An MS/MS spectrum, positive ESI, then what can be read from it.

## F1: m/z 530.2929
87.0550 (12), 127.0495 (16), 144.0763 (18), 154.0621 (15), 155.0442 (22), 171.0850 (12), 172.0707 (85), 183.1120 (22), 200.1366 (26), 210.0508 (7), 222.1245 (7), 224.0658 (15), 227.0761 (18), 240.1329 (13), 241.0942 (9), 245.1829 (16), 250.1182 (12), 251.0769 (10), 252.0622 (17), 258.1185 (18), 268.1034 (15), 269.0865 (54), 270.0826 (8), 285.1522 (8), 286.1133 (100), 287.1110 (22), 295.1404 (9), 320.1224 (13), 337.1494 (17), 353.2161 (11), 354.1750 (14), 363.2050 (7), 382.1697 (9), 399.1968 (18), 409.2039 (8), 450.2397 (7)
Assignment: C22H40N7O8+; most likely C22H39N7O8 as [M+H]+. No structure assigned. Likely class: Polypeptides. A better scan would help confirm this. Elutes at 2.9 min.
Peak assignments: 87.0550 C3H7N2O+; 127.0495 C5H7N2O2+; 144.0763 C5H10N3O2+; 155.0442 C6H7N2O3+; 172.0707 C6H10N3O3+; 183.1120 C9H15N2O2+; 240.1329 C11H18N3O3+; 250.1182 C12H16N3O3+; 269.0865 C10H13N4O5+; 270.0826 C9H12N5O5+; 286.1133 C10H16N5O5+; 337.1494 C15H21N4O5+

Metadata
Species: Mus musculus
MS platform: impact
Material: caecum tissue
Extract: methanol-water (1:1)
Method: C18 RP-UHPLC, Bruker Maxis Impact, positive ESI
Health: colorectal cancer
Title: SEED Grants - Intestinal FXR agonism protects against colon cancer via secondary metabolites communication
Tags: SEED Grants, Mouse, GNPS, Metabolomics
